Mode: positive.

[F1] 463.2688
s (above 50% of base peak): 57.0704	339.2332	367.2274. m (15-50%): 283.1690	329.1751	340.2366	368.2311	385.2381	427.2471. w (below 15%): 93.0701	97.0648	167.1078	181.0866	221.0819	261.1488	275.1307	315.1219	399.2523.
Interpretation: Mass differences fit 2 H2O to 427.2471, CH2O2 + H2O to 399.2523. Fragments with one fitting formula: 93.0701 C7H9+, 57.0704 C4H9+. Retention 4.5 min.

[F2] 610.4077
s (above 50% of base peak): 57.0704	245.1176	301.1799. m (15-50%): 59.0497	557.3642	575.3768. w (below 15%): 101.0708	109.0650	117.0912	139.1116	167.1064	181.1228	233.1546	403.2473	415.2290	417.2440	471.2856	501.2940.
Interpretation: Fragments with one fitting formula: 101.0708 C4H9N2O+, 59.0497 C3H7O+, 57.0704 C4H9+. Retention 5.5 min.

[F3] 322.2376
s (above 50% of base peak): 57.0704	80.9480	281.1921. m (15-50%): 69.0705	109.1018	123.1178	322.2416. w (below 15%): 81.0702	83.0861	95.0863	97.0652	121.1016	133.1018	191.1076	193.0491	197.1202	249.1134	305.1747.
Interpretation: Best ion formula, uncertain: C19H32NO3+. (p = 0.87). Retention 4.4 min.
Assigned peaks: 57.0704: C4H9+ | 69.0705: C5H9+ | 81.0702: C6H9+ | 83.0861: C6H11+ | 95.0863: C7H11+ | 97.0652: C6H9O+ | 109.1018: C8H13+ | 121.1016: C9H13+ | 123.1178: C9H15+ loss of C10H17NO3 | 133.1018: C10H13+ loss of C9H19NO3 | 191.1076: C12H15O2+ loss of C7H17NO | 322.2416: precursor

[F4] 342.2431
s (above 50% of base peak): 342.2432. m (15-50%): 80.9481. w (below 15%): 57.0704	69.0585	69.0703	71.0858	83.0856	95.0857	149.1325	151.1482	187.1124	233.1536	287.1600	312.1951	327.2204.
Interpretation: Best ion formula, uncertain: C22H32NO2+. (p = 0.73). Retention 5.4 min.
Assigned peaks: 57.0704: C4H9+ | 69.0703: C5H9+ | 71.0858: C5H11+ | 83.0856: C6H11+ | 95.0857: C7H11+ | 149.1325: C11H17+ loss of C11H15NO2 | 151.1482: C11H19+ loss of C11H13NO2 | 187.1124: C13H15O+ loss of C9H17NO | 233.1536: C15H21O2+ loss of C7H11N | 312.1951: C20H26NO2+ loss of C2H6 | 327.2204: C21H29NO2+• | 342.2432: precursor

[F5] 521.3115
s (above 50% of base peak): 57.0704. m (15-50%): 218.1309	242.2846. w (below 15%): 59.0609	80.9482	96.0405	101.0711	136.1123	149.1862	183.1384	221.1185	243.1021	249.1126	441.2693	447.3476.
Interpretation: Fragments with one fitting formula: 136.1123 C9H14N+, 101.0711 C4H9N2O+, 57.0704 C4H9+. Retention 4.6 min.

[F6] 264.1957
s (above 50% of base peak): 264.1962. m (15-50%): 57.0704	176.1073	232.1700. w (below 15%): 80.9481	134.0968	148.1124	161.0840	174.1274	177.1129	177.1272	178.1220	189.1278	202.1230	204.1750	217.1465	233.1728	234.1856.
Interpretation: Ion C16H26NO2+, likely [M+H]+ of C16H25NO2; structure open. (p = 0.74). Retention 4.6 min.
Assigned peaks: 57.0704: C4H9+ | 134.0968: C9H12N+ loss of C7H14O2 | 148.1124: C10H14N+ loss of C6H12O2 | 174.1274: C12H16N+ loss of C4H10O2 | 176.1073: C11H14NO+ loss of C5H12O | 177.1272: C12H17O+ loss of C4H9NO | 178.1220: C11H16NO+ loss of C5H10O | 189.1278: C13H17O+ loss of C3H9NO | 202.1230: C13H16NO+ loss of C3H10O | 204.1750: C14H22N+ loss of C2H4O2 | 217.1465: C14H19NO+• | 232.1700: C15H22NO+ loss of CH4O | 234.1856: C15H24NO+ loss of CH2O | 264.1962: precursor

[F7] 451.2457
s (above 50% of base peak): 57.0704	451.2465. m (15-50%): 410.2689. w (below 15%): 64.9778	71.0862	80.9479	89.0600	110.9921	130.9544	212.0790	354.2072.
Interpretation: Fragments with one fitting formula: 89.0600 C4H9O2+, 71.0862 C5H11+, 57.0704 C4H9+. Retention 5.6 min.

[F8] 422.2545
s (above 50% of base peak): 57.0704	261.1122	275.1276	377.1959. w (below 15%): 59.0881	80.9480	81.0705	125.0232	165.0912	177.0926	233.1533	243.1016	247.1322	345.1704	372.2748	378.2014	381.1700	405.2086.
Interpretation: Best ion formula, uncertain: C23H36NO6+. (p = 0.68). Retention 4.2 min.
Assigned peaks: 57.0704: C4H9+ | 81.0705: C6H9+ | 125.0232: C6H5O3+ | 165.0912: C10H13O2+ | 233.1533: C15H21O2+ loss of C8H15NO4 | 247.1322: C15H19O3+ loss of C8H17NO3 | 261.1122: C15H17O4+ loss of C8H19NO2 | 275.1276: C16H19O4+ loss of C7H17NO2 | 345.1704: C20H25O5+ loss of C3H11NO | 377.1959: C21H29O6+ loss of C2H7N

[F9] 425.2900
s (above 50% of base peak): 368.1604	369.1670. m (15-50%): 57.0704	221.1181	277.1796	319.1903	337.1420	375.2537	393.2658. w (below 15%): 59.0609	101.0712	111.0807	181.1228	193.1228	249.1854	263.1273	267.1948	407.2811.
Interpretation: Ion C24H41O6+, likely [M+H]+ of C24H40O6; structure open. Much of the strong signal is not assigned to this ion. Retention 5.1 min.

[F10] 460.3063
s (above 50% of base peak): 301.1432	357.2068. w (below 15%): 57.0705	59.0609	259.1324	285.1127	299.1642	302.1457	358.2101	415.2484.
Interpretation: Ion C27H42NO5+, likely [M+NH4]+ of C27H38O5; structure open. (p = 0.84). Retention 5.1 min.
Assigned peaks: 57.0705: C4H9+ | 299.1642: C19H23O3+ loss of C8H19NO2 | 301.1432: C18H21O4+ loss of C9H21NO | 357.2068: C22H29O4+ loss of C5H13NO | 415.2484: C25H35O5+ loss of C2H7N

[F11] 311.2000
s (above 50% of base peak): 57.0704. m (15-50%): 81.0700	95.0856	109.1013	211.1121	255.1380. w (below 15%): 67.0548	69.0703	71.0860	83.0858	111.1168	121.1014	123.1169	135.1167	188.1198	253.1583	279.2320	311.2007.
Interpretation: Ion C21H27O2+, likely [M+H]+ of C21H26O2; structure open. (p = 0.77). Retention 5.3 min.
Assigned peaks: 57.0704: C4H9+ | 67.0548: C5H7+ | 69.0703: C5H9+ | 71.0860: C5H11+ | 81.0700: C6H9+ | 83.0858: C6H11+ | 95.0856: C7H11+ | 109.1013: C8H13+ | 111.1168: C8H15+ | 121.1014: C9H13+ loss of C12H14O2 | 123.1169: C9H15+ loss of C12H12O2 | 135.1167: C10H15+ loss of C11H12O2 | 211.1121: C15H15O+ loss of C6H12O | 253.1583: C18H21O+ loss of C3H6O | 255.1380: C17H19O2+ loss of C4H8 | 311.2007: precursor

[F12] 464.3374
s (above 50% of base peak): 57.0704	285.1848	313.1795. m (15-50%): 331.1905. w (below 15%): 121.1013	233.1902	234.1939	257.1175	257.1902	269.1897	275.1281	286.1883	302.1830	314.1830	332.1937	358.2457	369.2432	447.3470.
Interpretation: Ion C27H46NO5+, likely [M+NH4]+ of C27H42O5; structure open. Much of the strong signal is not assigned to this ion. Retention 4.8 min.

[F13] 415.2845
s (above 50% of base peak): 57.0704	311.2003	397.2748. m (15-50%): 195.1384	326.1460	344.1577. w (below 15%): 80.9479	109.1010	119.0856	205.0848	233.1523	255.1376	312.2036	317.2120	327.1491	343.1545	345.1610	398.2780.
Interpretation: Ion C26H39O4+, likely [M+H]+ of C26H38O4; structure open. (p = 0.82). Retention 5.2 min.
Assigned peaks: 57.0704: C4H9+ | 109.1010: C8H13+ | 119.0856: C9H11+ | 195.1384: C12H19O2+ | 255.1376: C17H19O2+ loss of C9H20O2 | 311.2003: C21H27O2+ loss of C5H12O2 | 317.2120: C20H29O3+ loss of C6H10O | 397.2748: C26H37O3+ loss of H2O

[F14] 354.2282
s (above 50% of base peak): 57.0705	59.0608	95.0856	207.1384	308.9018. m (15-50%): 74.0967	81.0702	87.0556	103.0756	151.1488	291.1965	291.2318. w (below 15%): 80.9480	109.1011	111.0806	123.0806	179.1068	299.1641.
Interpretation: The ion is C19H32NO5+. This scan alone may not settle the call. (p = 0.91). Retention 4.3 min.
Assigned peaks: 57.0705: C4H9+ | 81.0702: C6H9+ | 95.0856: C7H11+ | 103.0756: C5H11O2+ | 109.1011: C8H13+ | 111.0806: C7H11O+ | 123.0806: C8H11O+ | 151.1488: C11H19+ | 179.1068: C11H15O2+ loss of C8H17NO3 | 207.1384: C13H19O2+ loss of C6H13NO3 | 291.1965: C18H27O3+ loss of CH5NO2

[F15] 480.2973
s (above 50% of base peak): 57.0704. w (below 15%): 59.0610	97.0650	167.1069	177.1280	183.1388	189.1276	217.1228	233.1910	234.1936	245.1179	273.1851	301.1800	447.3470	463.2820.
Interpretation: Best ion formula, uncertain: C26H42NO7+. This scan alone may not settle the call. (p = 0.73). Retention 4.8 min.
Assigned peaks: 57.0704: C4H9+ | 97.0650: C6H9O+ | 177.1280: C12H17O+ | 183.1388: C11H19O2+ | 217.1228: C14H17O2+ | 245.1179: C15H17O3+ | 273.1851: C18H25O2+ | 301.1800: C19H25O3+ loss of C7H17NO4

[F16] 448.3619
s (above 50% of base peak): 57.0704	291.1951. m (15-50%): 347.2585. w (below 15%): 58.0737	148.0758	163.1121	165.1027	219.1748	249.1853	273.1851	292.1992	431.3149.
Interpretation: Fragments with one fitting formula: 163.1121 C11H15O+, 57.0704 C4H9+. Retention 5.5 min.

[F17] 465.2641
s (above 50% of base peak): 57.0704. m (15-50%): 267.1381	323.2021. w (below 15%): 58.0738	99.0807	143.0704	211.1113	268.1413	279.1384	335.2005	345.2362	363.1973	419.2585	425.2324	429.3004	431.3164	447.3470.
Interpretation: Best ion formula, uncertain: C29H37O5+. (p = 0.79). Retention 5.3 min.
Candidates for C29H40O7 [M+H-2H2O]+, with the chance of each: CC1(C)OC2CC3C4CCC5=CC(=O)C=CC5(C)C4C(O)CC3(C)C2(C(=O)COC(=O)C(C)(C)C)O1: 0.10 | something else: 0.90
Assigned peaks: 57.0704: C4H9+ | 99.0807: C6H11O+ | 143.0704: C7H11O3+ | 211.1113: C15H15O+ | 267.1381: C18H19O2+ loss of C11H18O3 | 279.1384: C19H19O2+ loss of C10H18O3 | 323.2021: C22H27O2+ loss of C7H10O3 | 335.2005: C23H27O2+ loss of C6H10O3 | 363.1973: C24H27O3+ loss of C5H10O2 | 419.2585: C28H35O3+ loss of CH2O2 | 425.2324: C26H33O5+ loss of C3H4

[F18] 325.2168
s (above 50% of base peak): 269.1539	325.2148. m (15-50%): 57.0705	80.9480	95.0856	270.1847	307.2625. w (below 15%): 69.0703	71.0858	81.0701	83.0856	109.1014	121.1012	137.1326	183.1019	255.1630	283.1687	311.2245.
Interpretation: Ion C22H29O2+, likely [M+H]+ of C22H28O2; structure open. (p = 0.84). Retention 4.8 min.
Assigned peaks: 57.0705: C4H9+ | 69.0703: C5H9+ | 71.0858: C5H11+ | 81.0701: C6H9+ | 83.0856: C6H11+ | 95.0856: C7H11+ | 109.1014: C8H13+ | 121.1012: C9H13+ | 137.1326: C10H17+ loss of C12H12O2 | 269.1539: C18H21O2+ loss of C4H8 | 283.1687: C19H23O2+ loss of C3H6 | 325.2148: precursor

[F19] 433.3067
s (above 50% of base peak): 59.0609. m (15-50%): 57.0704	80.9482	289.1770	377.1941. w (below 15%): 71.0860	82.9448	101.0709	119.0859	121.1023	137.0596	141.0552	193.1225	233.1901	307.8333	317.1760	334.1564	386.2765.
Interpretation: Tentative formulas, best first: C25H41N2O4+ 0.19. Fragments with one fitting formula: 119.0859 C9H11+, 59.0609 C2H7N2+, 57.0704 C4H9+. Retention 5.1 min.

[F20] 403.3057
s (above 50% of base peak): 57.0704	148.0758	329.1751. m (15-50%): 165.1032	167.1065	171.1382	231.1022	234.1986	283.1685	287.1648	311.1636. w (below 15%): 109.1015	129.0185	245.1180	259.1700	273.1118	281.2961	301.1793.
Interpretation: Fragments with one fitting formula: 109.1015 C8H13+, 57.0704 C4H9+. Retention 5.5 min.

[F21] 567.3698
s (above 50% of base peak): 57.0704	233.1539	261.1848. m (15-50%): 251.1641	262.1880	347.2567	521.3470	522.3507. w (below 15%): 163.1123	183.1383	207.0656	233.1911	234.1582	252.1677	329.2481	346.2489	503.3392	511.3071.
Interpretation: Mass differences fit CH3NO to 522.3507, C4H8 to 511.3071. Fragments with one fitting formula: 57.0704 C4H9+. Retention 5.6 min.

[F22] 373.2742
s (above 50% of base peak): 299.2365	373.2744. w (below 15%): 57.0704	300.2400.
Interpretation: Best ion formula, uncertain: C24H37O3+. (p = 0.59). Retention 5.5 min.
Candidates for C24H36O3 [M+H]+, with the chance of each: 3-Ethoxyandrosta-3,5-dien-17beta-ol propanoate, CCOC1=CC2=CCC3C(CCC4(C)C(OC(=O)CC)CCC34)C2(C)CC1: 0.22 | CCOC1=CC2=CCC3C(CCC4(C)C3CCC4(C)OC(=O)CC)C2CC1: 0.04 | CCC(=O)OC1CCC2(C)C(=CCC3C2CCC2(C)C(C(C)=O)CCC32)C1 (in silico): 0.04 | ethyl 2-[4-(cyclohexen-1-yl)phenoxy]decanoate, CCCCCCCCC(Oc1ccc(C2=CCCCC2)cc1)C(=O)OCC: 0.03 | something else: 0.67
Assigned peaks: 57.0704: C4H9+ | 299.2365: C21H31O+ loss of C3H6O2 | 373.2744: precursor

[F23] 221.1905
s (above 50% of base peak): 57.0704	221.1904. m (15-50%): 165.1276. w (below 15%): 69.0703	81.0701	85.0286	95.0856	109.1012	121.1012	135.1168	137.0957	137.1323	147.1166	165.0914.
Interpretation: Ion C15H25O+, likely [M+H]+ of C15H24O; structure open. (p = 0.83). Retention 4.4 min.
Assigned peaks: 57.0704: C4H9+ loss of C11H16O | 81.0701: C6H9+ loss of C9H16O | 95.0856: C7H11+ loss of C8H14O | 109.1012: C8H13+ loss of C7H12O | 135.1168: C10H15+ loss of C5H10O | 137.1323: C10H17+ loss of C5H8O | 165.1276: C11H17O+ loss of C4H8 | 221.1904: precursor

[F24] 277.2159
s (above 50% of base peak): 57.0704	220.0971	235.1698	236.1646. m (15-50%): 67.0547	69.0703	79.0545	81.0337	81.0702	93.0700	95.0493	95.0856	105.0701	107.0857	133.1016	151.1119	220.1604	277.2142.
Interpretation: The ion is C18H29O2+. (p = 1.00). Retention 4.5 min.
Assigned peaks: 57.0704: C4H9+ | 67.0547: C5H7+ | 69.0703: C5H9+ | 79.0545: C6H7+ loss of C12H22O2 | 81.0337: C5H5O+ loss of C13H24O | 81.0702: C6H9+ loss of C12H20O2 | 93.0700: C7H9+ loss of C11H20O2 | 95.0493: C6H7O+ loss of C12H22O | 95.0856: C7H11+ loss of C11H18O2 | 105.0701: C8H9+ loss of C10H20O2 | 107.0857: C8H11+ loss of C10H18O2 | 133.1016: C10H13+ loss of C8H16O2 | 151.1119: C10H15O+ loss of C8H14O | 235.1698: C15H23O2+ loss of C3H6 | 277.2142: precursor

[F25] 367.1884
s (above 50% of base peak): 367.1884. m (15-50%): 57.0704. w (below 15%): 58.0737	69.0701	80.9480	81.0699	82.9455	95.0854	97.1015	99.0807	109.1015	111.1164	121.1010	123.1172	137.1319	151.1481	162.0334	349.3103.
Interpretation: Best ion formula, uncertain: C21H28NaO4+. (p = 0.81). Retention 5.3 min.
Assigned peaks: 57.0704: C4H9+ | 69.0701: C5H9+ | 81.0699: C6H9+ | 95.0854: C7H11+ | 97.1015: C7H13+ | 99.0807: C6H11O+ | 109.1015: C8H13+ | 111.1164: C8H15+ | 121.1010: C9H13+ | 123.1172: C9H15+ | 137.1319: C10H17+ | 151.1481: C11H19+ | 367.1884: precursor

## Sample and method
Source given for the study: environmental samples
MS platform: Q Exactive
Study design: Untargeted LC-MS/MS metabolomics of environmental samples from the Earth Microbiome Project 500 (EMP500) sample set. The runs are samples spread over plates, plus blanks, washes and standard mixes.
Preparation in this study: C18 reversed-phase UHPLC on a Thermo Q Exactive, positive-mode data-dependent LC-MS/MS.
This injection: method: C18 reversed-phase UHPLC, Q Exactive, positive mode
Project: EMP 500 Metabolomics
